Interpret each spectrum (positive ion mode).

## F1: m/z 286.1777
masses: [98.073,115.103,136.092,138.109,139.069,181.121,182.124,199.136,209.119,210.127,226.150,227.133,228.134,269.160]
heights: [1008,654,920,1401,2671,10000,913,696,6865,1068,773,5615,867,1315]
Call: Tentative formulas, best first: C18H24NO2+, score 0.19. It comes off at 2.1 min.

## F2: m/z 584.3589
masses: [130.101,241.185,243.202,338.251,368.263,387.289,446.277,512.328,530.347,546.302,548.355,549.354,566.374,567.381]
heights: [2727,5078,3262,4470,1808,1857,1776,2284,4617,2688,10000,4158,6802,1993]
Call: Unassigned. It comes off at 2.4 min.

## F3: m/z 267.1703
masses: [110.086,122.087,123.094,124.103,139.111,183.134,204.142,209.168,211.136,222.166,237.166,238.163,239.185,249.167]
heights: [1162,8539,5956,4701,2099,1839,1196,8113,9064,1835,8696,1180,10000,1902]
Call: Not annotated. It comes off at 3.0 min.

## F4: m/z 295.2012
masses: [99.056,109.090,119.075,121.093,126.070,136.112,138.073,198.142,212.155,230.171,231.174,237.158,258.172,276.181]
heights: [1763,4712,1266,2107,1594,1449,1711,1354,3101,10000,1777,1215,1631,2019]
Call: No annotation. It comes off at 4.0 min.

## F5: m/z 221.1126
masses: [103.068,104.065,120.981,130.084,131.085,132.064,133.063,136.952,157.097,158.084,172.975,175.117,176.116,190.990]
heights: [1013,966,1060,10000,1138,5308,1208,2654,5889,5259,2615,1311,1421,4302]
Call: Mass differences fit CH2O2 + H2O to 157.097. Low-mass fragments fit 132.064 C5H10NO3+. It comes off at 4.7 min.

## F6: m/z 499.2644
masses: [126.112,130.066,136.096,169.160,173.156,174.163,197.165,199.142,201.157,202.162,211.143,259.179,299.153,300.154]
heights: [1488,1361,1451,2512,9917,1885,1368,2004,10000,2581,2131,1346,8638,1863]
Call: Low-mass fragments fit 136.096 C5H14NO3+. It comes off at 9.5 min.

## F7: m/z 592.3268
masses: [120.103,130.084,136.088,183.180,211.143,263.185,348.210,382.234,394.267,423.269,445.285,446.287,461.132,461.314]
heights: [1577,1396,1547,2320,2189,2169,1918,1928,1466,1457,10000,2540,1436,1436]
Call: Low-mass fragments fit 120.103 C5H14NO2+. It comes off at 9.6 min.

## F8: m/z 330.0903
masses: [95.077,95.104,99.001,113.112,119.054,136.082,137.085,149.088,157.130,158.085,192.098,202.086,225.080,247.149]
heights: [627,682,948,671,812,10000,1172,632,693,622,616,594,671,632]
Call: Tentative formulas, best first: C16H16N3O3S+, score 0.40. It comes off at 10.4 min.

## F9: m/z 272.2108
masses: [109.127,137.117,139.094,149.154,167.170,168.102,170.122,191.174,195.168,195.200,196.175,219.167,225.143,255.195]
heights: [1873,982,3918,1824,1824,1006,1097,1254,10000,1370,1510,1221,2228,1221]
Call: No confident match or formula. It comes off at 10.4 min.

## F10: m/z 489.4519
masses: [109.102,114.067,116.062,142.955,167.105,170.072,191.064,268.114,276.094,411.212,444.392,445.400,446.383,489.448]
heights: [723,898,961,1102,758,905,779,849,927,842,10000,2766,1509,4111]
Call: Mass differences fit C2H7N to 444.392. Low-mass fragments fit 109.102 C8H13+. It comes off at 18.5 min.

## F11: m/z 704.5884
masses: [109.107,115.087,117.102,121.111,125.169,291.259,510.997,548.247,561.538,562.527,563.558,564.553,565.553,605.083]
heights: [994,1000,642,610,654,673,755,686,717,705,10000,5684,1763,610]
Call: Low-mass fragments fit 117.102 C5H13N2O+, 115.087 C5H11N2O+. It comes off at 19.1 min.

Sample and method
Study organism: Colostethus panamansis
Instrument: maXis
Sample: setting: dorsal skin; medium: R2A broth; extract: ethyl acetate
Data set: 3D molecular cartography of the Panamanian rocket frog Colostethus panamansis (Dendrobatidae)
